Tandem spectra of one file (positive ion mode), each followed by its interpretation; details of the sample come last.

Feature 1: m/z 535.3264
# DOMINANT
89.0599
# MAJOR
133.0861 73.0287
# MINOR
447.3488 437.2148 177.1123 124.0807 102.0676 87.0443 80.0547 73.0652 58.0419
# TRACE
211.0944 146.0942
Low-mass fragments fit 133.0861 C6H13O3+, 89.0599 C4H9O2+, 87.0443 C4H7O2+, 73.0652 C4H9O+, 73.0287 C3H5O2+. Possible markers: 133.0861 (polyethylene glycol unit), 89.0599 (polyethylene glycol unit). Ranked ion formulas (unconfirmed): C30H47O8+ (77% of fragment height). Observed at 236 s.

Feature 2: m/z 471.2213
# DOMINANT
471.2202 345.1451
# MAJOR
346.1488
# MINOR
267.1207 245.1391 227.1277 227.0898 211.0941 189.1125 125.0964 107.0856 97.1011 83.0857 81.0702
Low-mass fragments fit 125.0964 C8H13O+, 107.0856 C8H11+, 97.1011 C7H13+, 83.0857 C6H11+, 81.0702 C6H9+. Observed at 236 s.

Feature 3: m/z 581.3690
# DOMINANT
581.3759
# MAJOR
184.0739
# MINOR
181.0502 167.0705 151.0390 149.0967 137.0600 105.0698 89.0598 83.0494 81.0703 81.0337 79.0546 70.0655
Low-mass fragments fit 149.0967 C10H13O+, 105.0698 C8H9+, 89.0598 C4H9O2+, 83.0494 C5H7O+, 81.0703 C6H9+, 81.0337 C5H5O+, 79.0546 C6H7+, 70.0655 C4H8N+. Possible markers: 89.0598 (polyethylene glycol unit), 70.0655 (proline immonium). Observed at 236 s.

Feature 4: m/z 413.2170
# DOMINANT
413.2182 [precursor] 151.0757 [C9H11O2+] 123.0806 [C8H11O+] 95.0856 [C7H11+] 81.0702 [C6H9+]
# MAJOR
189.1125 [C9H17O4+] 125.0963 [C8H13O+] 97.1014 [C7H13+]
# MINOR
141.0910 [C8H13O2+] 121.0285 [C7H5O2+] 107.0857 [C8H11+] 83.0858 [C6H11+] 79.0545 [C6H7+] 55.0548 [C4H7+]
Tentative composition C21H33O8+. This ion alone may not settle the call. Observed at 237 s.

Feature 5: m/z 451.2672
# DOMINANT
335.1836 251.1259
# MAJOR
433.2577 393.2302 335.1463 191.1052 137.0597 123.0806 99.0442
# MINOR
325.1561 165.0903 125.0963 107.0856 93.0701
Precursor loses H2O to 433.2577. Low-mass fragments fit 125.0963 C8H13O+, 123.0806 C8H11O+, 107.0856 C8H11+, 99.0442 C5H7O2+, 93.0701 C7H9+. Observed at 237 s.

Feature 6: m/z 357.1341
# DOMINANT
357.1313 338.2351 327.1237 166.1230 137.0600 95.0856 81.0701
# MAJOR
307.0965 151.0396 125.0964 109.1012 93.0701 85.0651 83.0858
Precursor loses CH2O to 327.1237. Low-mass fragments fit 166.1230 C10H16NO+, 125.0964 C8H13O+, 109.1012 C8H13+, 95.0856 C7H11+, 93.0701 C7H9+, 85.0651 C5H9O+, 83.0858 C6H11+, 81.0701 C6H9+. Ranked ion formulas (unconfirmed): C20H21O6+ (89% of fragment height). Observed at 238 s.

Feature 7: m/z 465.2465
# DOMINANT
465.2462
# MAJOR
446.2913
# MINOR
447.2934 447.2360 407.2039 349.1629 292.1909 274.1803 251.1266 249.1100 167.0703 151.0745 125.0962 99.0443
Precursor loses H2O to 447.2360. Low-mass fragments fit 125.0962 C8H13O+, 99.0443 C5H7O2+. Observed at 238 s.

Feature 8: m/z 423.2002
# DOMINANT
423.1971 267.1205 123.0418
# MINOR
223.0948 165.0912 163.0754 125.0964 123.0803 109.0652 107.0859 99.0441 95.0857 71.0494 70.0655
Low-mass fragments fit 125.0964 C8H13O+, 109.0652 C7H9O+, 107.0859 C8H11+, 99.0441 C5H7O2+, 95.0857 C7H11+, 71.0494 C4H7O+, 70.0655 C4H8N+. Possible markers: 70.0655 (proline immonium). Observed at 239 s.

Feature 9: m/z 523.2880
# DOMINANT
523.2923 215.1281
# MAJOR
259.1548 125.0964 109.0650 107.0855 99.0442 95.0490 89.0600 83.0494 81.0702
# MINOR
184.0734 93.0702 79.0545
Low-mass fragments fit 125.0964 C8H13O+, 109.0650 C7H9O+, 107.0855 C8H11+, 99.0442 C5H7O2+, 93.0702 C7H9+, 89.0600 C4H9O2+, 83.0494 C5H7O+, 81.0702 C6H9+, 79.0545 C6H7+. Possible markers: 89.0600 (polyethylene glycol unit). Observed at 239 s.

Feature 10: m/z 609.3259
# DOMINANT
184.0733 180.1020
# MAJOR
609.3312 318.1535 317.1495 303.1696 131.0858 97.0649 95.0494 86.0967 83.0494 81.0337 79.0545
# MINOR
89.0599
Low-mass fragments fit 131.0858 C10H11+, 97.0649 C6H9O+, 95.0494 C6H7O+, 89.0599 C4H9O2+, 86.0967 C5H12N+, 83.0494 C5H7O+, 81.0337 C5H5O+, 79.0545 C6H7+. Possible markers: 89.0599 (polyethylene glycol unit). Observed at 240 s.

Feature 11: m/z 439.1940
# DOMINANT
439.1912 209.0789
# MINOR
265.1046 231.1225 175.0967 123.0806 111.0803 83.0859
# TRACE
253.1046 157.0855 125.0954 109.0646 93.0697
Low-mass fragments fit 123.0806 C8H11O+, 83.0859 C6H11+. Ranked ion formulas (unconfirmed): C20H32NaO9+ (93% of fragment height). Observed at 240 s.

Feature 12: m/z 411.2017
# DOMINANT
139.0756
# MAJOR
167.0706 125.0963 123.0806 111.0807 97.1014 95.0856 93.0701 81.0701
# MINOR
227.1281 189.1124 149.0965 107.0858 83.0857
Ranked ion formulas (unconfirmed): C21H31O8+ (96% of fragment height). Top candidate: [M+H]+ of C21H30O8. Under C21H31O8+: peaks explained: 227.1281 C12H19O4+, 189.1124 C9H17O4+, 167.0706 C9H11O3+, 149.0965 C10H13O+, 139.0756 C8H11O2+, 125.0963 C8H13O+, 123.0806 C8H11O+, 111.0807 C7H11O+, 107.0858 C8H11+, 97.1014 C7H13+, 95.0856 C7H11+, 93.0701 C7H9+, 83.0857 C6H11+, 81.0701 C6H9+. Observed at 241 s.

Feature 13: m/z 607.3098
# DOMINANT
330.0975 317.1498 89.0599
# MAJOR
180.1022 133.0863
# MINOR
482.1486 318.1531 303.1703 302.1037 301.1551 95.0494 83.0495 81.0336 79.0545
Low-mass fragments fit 133.0863 C6H13O3+, 95.0494 C6H7O+, 89.0599 C4H9O2+, 83.0495 C5H7O+, 81.0336 C5H5O+, 79.0545 C6H7+. Possible markers: 133.0863 (polyethylene glycol unit), 89.0599 (polyethylene glycol unit). Observed at 241 s.

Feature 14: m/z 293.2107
# DOMINANT
293.2115 [precursor]
# MAJOR
275.2014 [C18H27O2+ loss of H2O] 168.1022 151.1121 [C10H15O+ loss of C8H14O2] 149.0963 [C10H13O+ loss of C8H16O2] 125.0962 [C8H13O+ loss of C10H16O2] 123.0804 [C8H11O+ loss of C10H18O2] 119.0857 [C9H11+ loss of C9H18O3] 107.0857 [C8H11+ loss of C10H18O3] 105.0700 [C8H9+ loss of C10H20O3] 99.0806 [C6H11O+ loss of C12H18O2] 95.0857 [C7H11+ loss of C11H18O3] 93.0700 [C7H9+] 81.0702 [C6H9+]
Composition C18H29O3+; not identified further. Observed at 243 s.

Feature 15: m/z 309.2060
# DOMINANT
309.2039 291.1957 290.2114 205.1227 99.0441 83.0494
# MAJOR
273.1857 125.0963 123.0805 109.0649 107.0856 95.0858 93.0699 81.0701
Precursor loses H2O to 291.1957, 2 H2O to 273.1857. Low-mass fragments fit 125.0963 C8H13O+, 123.0805 C8H11O+, 109.0649 C7H9O+, 107.0856 C8H11+, 99.0441 C5H7O2+, 95.0858 C7H11+, 93.0699 C7H9+, 83.0494 C5H7O+, 81.0701 C6H9+. Observed at 243 s.

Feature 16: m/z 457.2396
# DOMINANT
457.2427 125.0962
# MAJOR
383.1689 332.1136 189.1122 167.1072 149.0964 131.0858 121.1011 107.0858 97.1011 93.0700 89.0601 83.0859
Low-mass fragments fit 149.0964 C10H13O+, 131.0858 C10H11+, 125.0962 C8H13O+, 121.1011 C9H13+, 107.0858 C8H11+, 97.1011 C7H13+, 93.0700 C7H9+, 89.0601 C4H9O2+, 83.0859 C6H11+. Possible markers: 89.0601 (polyethylene glycol unit). Observed at 243 s.

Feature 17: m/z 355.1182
# DOMINANT
323.0912 [C19H15O5+ loss of CH4O] 167.0706 [C9H11O3+ loss of C11H8O3]
# MAJOR
355.1186 [precursor] 295.0955 [C18H15O4+ loss of C2H4O2] 175.0974 145.1017 [C11H13+] 125.0964 [C8H13O+] 111.0804 [C7H11O+] 107.0856 [C8H11+] 95.0856 [C7H11+] 93.0698 [C7H9+] 83.0857 [C6H11+] 81.0701 [C6H9+]
# MINOR
159.1168 [C12H15+ loss of C8H4O6]
Tentative composition C20H19O6+. Observed at 244 s.

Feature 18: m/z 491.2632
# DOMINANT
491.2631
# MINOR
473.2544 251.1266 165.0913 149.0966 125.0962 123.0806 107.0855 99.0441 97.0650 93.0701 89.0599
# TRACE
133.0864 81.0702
Precursor loses H2O to 473.2544. Low-mass fragments fit 149.0966 C10H13O+, 133.0864 C6H13O3+, 125.0962 C8H13O+, 123.0806 C8H11O+, 107.0855 C8H11+, 99.0441 C5H7O2+, 97.0650 C6H9O+, 93.0701 C7H9+, 89.0599 C4H9O2+, 81.0702 C6H9+. Possible markers: 133.0864 (polyethylene glycol unit), 89.0599 (polyethylene glycol unit). Observed at 244 s.

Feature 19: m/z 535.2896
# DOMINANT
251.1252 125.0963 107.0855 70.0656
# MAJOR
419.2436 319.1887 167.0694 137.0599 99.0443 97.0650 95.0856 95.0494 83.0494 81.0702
Low-mass fragments fit 125.0963 C8H13O+, 107.0855 C8H11+, 99.0443 C5H7O2+, 97.0650 C6H9O+, 95.0856 C7H11+, 95.0494 C6H7O+, 83.0494 C5H7O+, 81.0702 C6H9+, 70.0656 C4H8N+. Possible markers: 70.0656 (proline immonium). Observed at 244 s.

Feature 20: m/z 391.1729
# DOMINANT
391.1726 [precursor]
# TRACE
373.1982 163.1121 [C11H15O+] 149.0234 [C8H5O3+] 137.0963 [C9H13O+] 135.0805 [C9H11O+] 125.0963 [C8H13O+] 123.0805 [C8H11O+] 111.0804 [C7H11O+] 109.0647 [C7H9O+] 107.0858 [C8H11+] 99.0442 [C5H7O2+] 95.0494 [C6H7O+] 93.0701 [C7H9+]
Tentative composition C19H28NaO7+. A better scan would help confirm this. Observed at 245 s.

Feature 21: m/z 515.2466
# DOMINANT
515.2450 [precursor]
# MINOR
453.2468 [C20H33N6O6+ loss of CH2O3] 327.1421 [C12H19N6O5+ loss of C9H16O4] 211.0942 [C7H11N6O2+] 137.0598 [C8H9O2+] 125.0963 [C8H13O+] 123.0807 [C8H11O+] 121.1012 [C9H13+] 109.1015 [C8H13+] 109.0652 [C7H9O+] 97.1013 [C7H13+] 97.0649 [C6H9O+] 89.0598 [C4H9O2+] 81.0702 [C6H9+]
Tentative composition C21H35N6O9+. This spectrum alone may not be enough to confirm it. Observed at 245 s.

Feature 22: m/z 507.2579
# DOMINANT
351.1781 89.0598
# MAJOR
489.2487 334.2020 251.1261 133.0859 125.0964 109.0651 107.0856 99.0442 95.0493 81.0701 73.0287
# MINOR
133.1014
Precursor loses H2O to 489.2487. Low-mass fragments fit 133.1014 C10H13+, 125.0964 C8H13O+, 109.0651 C7H9O+, 107.0856 C8H11+, 99.0442 C5H7O2+, 95.0493 C6H7O+, 89.0598 C4H9O2+, 81.0701 C6H9+, 73.0287 C3H5O2+. Possible markers: 89.0598 (polyethylene glycol unit). Observed at 246 s.

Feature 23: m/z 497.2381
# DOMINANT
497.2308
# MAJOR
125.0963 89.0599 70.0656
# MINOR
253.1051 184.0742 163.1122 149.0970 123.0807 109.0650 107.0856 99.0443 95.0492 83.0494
Low-mass fragments fit 163.1122 C11H15O+, 149.0970 C10H13O+, 125.0963 C8H13O+, 123.0807 C8H11O+, 109.0650 C7H9O+, 107.0856 C8H11+, 99.0443 C5H7O2+, 95.0492 C6H7O+, 89.0599 C4H9O2+, 83.0494 C5H7O+, 70.0656 C4H8N+. Possible markers: 89.0599 (polyethylene glycol unit), 70.0656 (proline immonium). Observed at 246 s.

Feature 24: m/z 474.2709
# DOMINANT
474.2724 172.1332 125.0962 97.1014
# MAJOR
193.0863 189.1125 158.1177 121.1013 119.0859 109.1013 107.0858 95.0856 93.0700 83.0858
Low-mass fragments fit 158.1177 C8H16NO2+, 125.0962 C8H13O+, 121.1013 C9H13+, 119.0859 C9H11+, 109.1013 C8H13+, 107.0858 C8H11+, 97.1014 C7H13+, 95.0856 C7H11+, 93.0700 C7H9+, 83.0858 C6H11+. Ranked ion formulas (unconfirmed): C23H40NO9+ (100% of fragment height). Observed at 246 s.

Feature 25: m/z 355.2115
# DOMINANT
355.2112 [precursor] 125.0963 [C8H13O+] 83.0858 [C6H11+]
# MAJOR
189.1125 [C9H17O4+ loss of C10H14O2] 175.0968 [C8H15O4+ loss of C11H16O2] 139.0755 [C8H11O2+] 129.0911 [C7H13O2+] 111.0806 [C7H11O+] 97.1014 [C7H13+] 55.0548 [C4H7+]
# MINOR
323.0921 157.0862 [C8H13O3+ loss of C11H18O3] 153.0913 [C9H13O2+] 107.0857 [C8H11+]
Tentative composition C19H31O6+. Observed at 246 s.

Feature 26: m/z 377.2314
# DOMINANT
377.2341 [precursor]
# MAJOR
360.2542 149.0965 [C10H13O+] 145.1015 [C11H13+] 133.1015 [C10H13+] 127.1118 [C8H15O+] 125.0961 [C8H13O+] 123.0803 [C8H11O+] 121.1011 [C9H13+] 109.0647 [C7H9O+] 107.0856 [C8H11+] 99.0442 [C5H7O2+] 95.0858 [C7H11+] 93.0700 [C7H9+]
Tentative composition C22H33O5+. Observed at 247 s.

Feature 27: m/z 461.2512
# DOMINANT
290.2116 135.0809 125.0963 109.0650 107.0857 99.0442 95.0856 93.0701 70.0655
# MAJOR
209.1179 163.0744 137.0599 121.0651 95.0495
Low-mass fragments fit 135.0809 C9H11O+, 125.0963 C8H13O+, 121.0651 C8H9O+, 109.0650 C7H9O+, 107.0857 C8H11+, 99.0442 C5H7O2+, 95.0856 C7H11+, 95.0495 C6H7O+, 93.0701 C7H9+, 70.0655 C4H8N+. Possible markers: 70.0655 (proline immonium). Observed at 247 s.

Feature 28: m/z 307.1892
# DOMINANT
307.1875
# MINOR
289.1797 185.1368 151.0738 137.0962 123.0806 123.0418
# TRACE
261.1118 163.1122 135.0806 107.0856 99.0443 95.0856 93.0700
Precursor loses H2O to 289.1797. Low-mass fragments fit 163.1122 C11H15O+, 137.0962 C9H13O+, 135.0806 C9H11O+, 123.0806 C8H11O+, 107.0856 C8H11+, 99.0443 C5H7O2+, 95.0856 C7H11+, 93.0700 C7H9+. Observed at 248 s.

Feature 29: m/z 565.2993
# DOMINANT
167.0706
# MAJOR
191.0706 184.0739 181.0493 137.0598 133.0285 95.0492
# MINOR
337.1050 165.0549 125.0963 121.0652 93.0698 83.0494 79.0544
Low-mass fragments fit 125.0963 C8H13O+, 121.0652 C8H9O+, 95.0492 C6H7O+, 93.0698 C7H9+, 83.0494 C5H7O+, 79.0544 C6H7+. Ranked ion formulas (unconfirmed): C30H45O10+ (96% of fragment height). Observed at 248 s.

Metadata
Organism or sample type: Homo sapiens
MS platform: Q Exactive
Preparation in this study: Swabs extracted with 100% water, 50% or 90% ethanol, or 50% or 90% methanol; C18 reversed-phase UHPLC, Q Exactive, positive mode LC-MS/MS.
Material: feces
Swab type: S3
Method: C18 RP-UHPLC Q Exactive positive
Extract: 50% ethanol
Title: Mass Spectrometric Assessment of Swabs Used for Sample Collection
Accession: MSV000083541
